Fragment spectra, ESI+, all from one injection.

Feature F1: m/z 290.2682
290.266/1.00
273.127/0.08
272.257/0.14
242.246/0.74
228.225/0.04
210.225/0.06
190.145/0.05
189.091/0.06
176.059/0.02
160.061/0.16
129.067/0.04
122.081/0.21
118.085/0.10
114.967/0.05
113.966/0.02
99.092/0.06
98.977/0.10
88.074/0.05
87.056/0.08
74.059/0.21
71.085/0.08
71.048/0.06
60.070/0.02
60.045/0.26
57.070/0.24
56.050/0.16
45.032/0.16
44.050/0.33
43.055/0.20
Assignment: Mass differences fit H2O to 272.257. Small ions: 122.081 C4H12NO3+, 118.085 C5H12NO2+, 87.056 C3H7N2O+, 74.059 C3H8NO+, 71.085 C5H11+, 60.045 C2H6NO+, 57.070 C4H9+, 56.050 C3H6N+, 44.050 C2H6N+, 43.055 C3H7+. No confident formula. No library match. Observed at 3702 s.

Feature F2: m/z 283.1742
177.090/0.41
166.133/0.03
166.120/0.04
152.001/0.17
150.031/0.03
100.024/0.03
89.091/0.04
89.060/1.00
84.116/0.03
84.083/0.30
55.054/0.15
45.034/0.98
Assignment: Tentatively Hexaethylene glycol, OCCOCCOCCOCCOCCOCCO (C12H26O7, [M+H]+). Class: Organooxygen compounds. Observed at 3702 s.
Chance of each structure for C12H26O7 [M+H]+: 67% Hexaethylene glycol, OCCOCCOCCOCCOCCOCCO | 33% something else
Annotated peaks: m/z 89.060 C4H9O2+ | m/z 55.054 C4H7+ | m/z 45.034 C2H5O+

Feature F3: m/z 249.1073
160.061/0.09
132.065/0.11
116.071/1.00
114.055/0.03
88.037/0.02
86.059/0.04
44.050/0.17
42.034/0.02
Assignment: Tentatively 2-[2-[bis(carboxymethyl)amino]ethyl-methylamino]acetic acid, CN(CCN(CC(=O)O)CC(=O)O)CC(=O)O or a related isomer (C9H16N2O6, [M+H]+). Class: Carboxylic acids and derivatives. Observed at 3703 s.
Chance of each structure for C9H16N2O6 [M+H]+: 30% 2-[2-[bis(carboxymethyl)amino]ethyl-methylamino]acetic acid, CN(CCN(CC(=O)O)CC(=O)O)CC(=O)O | 6% CC(NCCN(CC(=O)O)CC(=O)O)C(=O)O (in silico) | 64% something else
Annotated peaks: m/z 160.061 C6H10NO4+ | m/z 132.065 C5H10NO3+ | m/z 116.071 C5H10NO2+ | m/z 86.059 C4H8NO+ | m/z 44.050 C2H6N+

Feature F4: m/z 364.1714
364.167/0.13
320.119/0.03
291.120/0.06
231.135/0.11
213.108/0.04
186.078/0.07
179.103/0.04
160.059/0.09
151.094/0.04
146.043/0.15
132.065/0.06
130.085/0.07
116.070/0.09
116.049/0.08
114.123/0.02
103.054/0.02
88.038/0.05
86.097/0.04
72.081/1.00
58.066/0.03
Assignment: C14H26N3O8+; most likely C14H25N3O8 as [M+H]+. No structure assigned. Class: Carboxylic acids and derivatives. Observed at 3707 s.
Annotated peaks: m/z 364.167 C14H26N3O8+ (precursor) | m/z 291.120 C11H19N2O7+ | m/z 231.135 C10H19N2O4+ | m/z 213.108 C6H17N2O6+ | m/z 179.103 C6H15N2O4+ | m/z 132.065 C5H10NO3+ | m/z 116.070 C5H10NO2+ | m/z 116.049 C8H6N+ | m/z 88.038 C3H6NO2+ | m/z 72.081 C4H10N+

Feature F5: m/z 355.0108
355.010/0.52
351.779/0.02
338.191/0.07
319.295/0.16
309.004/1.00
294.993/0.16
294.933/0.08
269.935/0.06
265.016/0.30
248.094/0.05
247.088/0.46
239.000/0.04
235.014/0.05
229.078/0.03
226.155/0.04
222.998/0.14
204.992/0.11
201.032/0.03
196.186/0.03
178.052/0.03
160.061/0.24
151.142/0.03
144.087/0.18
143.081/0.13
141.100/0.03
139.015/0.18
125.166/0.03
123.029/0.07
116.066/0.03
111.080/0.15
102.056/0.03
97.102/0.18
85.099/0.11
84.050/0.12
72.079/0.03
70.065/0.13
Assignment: Tentative composition C14H16BrN2O2S+. Observed at 3711 s.
Annotated peaks: m/z 355.010 C14H16BrN2O2S+ (precursor) | m/z 309.004 C13H14BrN2S+ | m/z 247.088 C13H15N2OS+ | m/z 222.998 C10H10BrN+• | m/z 143.081 C6H11N2O2+ | m/z 111.080 C7H11O+ | m/z 97.102 C7H13+ | m/z 70.065 C4H8N+

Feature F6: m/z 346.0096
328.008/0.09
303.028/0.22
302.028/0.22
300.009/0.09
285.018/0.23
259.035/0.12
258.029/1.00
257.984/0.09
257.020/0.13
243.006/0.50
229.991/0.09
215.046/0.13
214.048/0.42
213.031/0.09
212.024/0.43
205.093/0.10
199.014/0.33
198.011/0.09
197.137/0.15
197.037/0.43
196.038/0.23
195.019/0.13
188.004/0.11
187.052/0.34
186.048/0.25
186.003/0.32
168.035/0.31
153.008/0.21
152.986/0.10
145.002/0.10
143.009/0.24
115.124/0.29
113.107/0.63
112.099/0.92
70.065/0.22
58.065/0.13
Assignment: Small ions: 113.107 C6H13N2+, 70.065 C4H8N+, 58.065 C3H8N+. Possible markers: 70.065 (proline immonium). No confident formula. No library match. Observed at 3713 s.

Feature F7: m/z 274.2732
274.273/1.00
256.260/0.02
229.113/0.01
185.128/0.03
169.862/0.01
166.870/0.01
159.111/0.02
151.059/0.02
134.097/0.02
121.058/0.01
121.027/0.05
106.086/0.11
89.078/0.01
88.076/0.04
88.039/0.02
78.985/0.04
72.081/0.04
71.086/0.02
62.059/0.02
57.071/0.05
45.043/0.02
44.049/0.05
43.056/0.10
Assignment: C16H36NO2+; most likely C16H35NO2 as [M+H]+. No structure assigned. Observed at 3715 s.

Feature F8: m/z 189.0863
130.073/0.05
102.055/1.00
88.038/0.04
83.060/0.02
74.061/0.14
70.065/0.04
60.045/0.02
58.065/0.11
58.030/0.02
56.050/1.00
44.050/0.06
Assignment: C7H13N2O4+; most likely C7H12N2O4 as [M+H]+. No structure assigned. Class: Carboxylic acids and derivatives. Observed at 3725 s.
Chance of each structure for C7H12N2O4 [M+H]+: 15% 2-[3-(carboxymethyl)imidazolidin-1-yl]acetic acid, O=C(O)CN1CCN(CC(=O)O)C1 | 85% something else
Annotated peaks: m/z 102.055 C4H8NO2+ | m/z 74.061 C3H8NO+ | m/z 58.065 C3H8N+ | m/z 56.050 C3H6N+ | m/z 44.050 C2H6N+

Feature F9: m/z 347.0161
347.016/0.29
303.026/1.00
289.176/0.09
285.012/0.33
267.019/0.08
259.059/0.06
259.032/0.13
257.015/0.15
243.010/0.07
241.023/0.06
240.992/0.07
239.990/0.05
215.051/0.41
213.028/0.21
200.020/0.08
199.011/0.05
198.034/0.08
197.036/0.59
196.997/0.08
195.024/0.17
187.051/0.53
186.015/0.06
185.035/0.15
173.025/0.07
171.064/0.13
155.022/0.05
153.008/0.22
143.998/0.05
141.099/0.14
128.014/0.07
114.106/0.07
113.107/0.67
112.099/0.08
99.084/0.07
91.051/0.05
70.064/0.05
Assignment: Mass differences fit CO2 to 303.026. Small ions: 113.107 C6H13N2+. No confident formula. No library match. Observed at 3729 s.

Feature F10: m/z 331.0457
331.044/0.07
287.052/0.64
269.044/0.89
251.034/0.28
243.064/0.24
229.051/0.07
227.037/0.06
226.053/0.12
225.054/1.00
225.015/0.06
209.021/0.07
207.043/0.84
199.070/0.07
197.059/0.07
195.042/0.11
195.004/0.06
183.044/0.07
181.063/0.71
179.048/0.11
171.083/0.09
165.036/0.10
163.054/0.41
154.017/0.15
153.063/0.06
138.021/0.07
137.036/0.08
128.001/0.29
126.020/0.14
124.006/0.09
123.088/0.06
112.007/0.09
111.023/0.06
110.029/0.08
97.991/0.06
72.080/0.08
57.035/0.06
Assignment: Reads as calcium adduct ion (CaC10H15N2O8+). Observed at 3730 s.

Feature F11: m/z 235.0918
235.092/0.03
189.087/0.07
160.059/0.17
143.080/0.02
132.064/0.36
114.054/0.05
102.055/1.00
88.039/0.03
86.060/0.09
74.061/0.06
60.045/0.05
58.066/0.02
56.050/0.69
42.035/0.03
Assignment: Likely Ethylenediaminetriacetic acid, O=C(O)CNCCN(CC(=O)O)CC(=O)O (C8H14N2O6, [M+H]+). Class: Carboxylic acids and derivatives. Observed at 3736 s.
Chance of each structure for C8H14N2O6 [M+H]+: 70% Ethylenediaminetriacetic acid, O=C(O)CNCCN(CC(=O)O)CC(=O)O | 30% something else
Annotated peaks: m/z 235.092 C8H15N2O6+ (precursor) | m/z 189.087 C7H13N2O4+ | m/z 132.064 C5H10NO3+ | m/z 114.054 C5H8NO2+ | m/z 102.055 C4H8NO2+ | m/z 86.060 C4H8NO+ | m/z 74.061 C3H8NO+ | m/z 60.045 C2H6NO+ | m/z 56.050 C3H6N+

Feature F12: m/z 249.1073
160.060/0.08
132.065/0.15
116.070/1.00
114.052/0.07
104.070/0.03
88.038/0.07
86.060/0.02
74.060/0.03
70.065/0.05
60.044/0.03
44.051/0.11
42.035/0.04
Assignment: Tentatively 2-[2-[bis(carboxymethyl)amino]ethyl-methylamino]acetic acid, CN(CCN(CC(=O)O)CC(=O)O)CC(=O)O or a related isomer (C9H16N2O6, [M+H]+). Class: Carboxylic acids and derivatives. Observed at 3737 s.
Chance of each structure for C9H16N2O6 [M+H]+: 30% 2-[2-[bis(carboxymethyl)amino]ethyl-methylamino]acetic acid, CN(CCN(CC(=O)O)CC(=O)O)CC(=O)O | 6% CC(NCCN(CC(=O)O)CC(=O)O)C(=O)O (in silico) | 64% something else
Annotated peaks: m/z 160.060 C6H10NO4+ | m/z 132.065 C5H10NO3+ | m/z 116.070 C5H10NO2+ | m/z 88.038 C3H6NO2+ | m/z 70.065 C4H8N+

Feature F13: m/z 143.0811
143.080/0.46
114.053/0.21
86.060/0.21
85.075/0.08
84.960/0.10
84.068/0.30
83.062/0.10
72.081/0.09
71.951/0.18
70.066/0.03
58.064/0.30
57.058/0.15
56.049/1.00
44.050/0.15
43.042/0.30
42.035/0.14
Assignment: C6H11N2O2+; most likely C6H10N2O2 as [M+H]+. No structure assigned. Observed at 3742 s.
Chance of each structure for C6H10N2O2 [M+H]+: 19% 1,5,6,7,8,8a-hexahydro-[1,3]oxazolo[3,4-a]pyrazin-3-one, O=C1OCC2CNCCN12 | 4% O=C([O-])C[N+]1=CCNCC1 (in silico) | 77% something else
Annotated peaks: m/z 143.080 C6H11N2O2+ (precursor) | m/z 86.060 C4H8NO+ | m/z 85.075 C4H9N2+ | m/z 72.081 C4H10N+ | m/z 58.064 C3H8N+ | m/z 56.049 C3H6N+ | m/z 44.050 C2H6N+

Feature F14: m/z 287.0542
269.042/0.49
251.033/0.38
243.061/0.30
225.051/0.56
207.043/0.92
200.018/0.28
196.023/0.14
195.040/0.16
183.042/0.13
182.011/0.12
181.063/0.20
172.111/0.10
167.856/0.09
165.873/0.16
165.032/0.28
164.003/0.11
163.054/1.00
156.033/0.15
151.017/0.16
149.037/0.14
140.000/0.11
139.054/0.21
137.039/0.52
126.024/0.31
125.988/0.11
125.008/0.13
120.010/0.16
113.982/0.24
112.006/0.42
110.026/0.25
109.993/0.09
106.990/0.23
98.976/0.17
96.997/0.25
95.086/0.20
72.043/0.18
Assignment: Tentative composition C15H11O6+. Observed at 3744 s.

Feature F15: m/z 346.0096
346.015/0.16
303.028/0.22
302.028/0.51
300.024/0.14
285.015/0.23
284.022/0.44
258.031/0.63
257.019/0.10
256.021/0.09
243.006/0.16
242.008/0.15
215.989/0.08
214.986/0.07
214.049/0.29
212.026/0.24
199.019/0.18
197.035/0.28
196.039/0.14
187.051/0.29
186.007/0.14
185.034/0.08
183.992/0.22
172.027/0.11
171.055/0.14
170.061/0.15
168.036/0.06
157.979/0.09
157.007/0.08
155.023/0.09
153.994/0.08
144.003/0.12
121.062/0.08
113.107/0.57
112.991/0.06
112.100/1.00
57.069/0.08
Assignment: Small ions: 113.107 C6H13N2+, 57.069 C4H9+. No confident formula. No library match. Observed at 3747 s.

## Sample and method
Source: Homo sapiens
Acquired on: 6545 Q-TOF LC/MS
Dose: 20 uL injection
Dataset: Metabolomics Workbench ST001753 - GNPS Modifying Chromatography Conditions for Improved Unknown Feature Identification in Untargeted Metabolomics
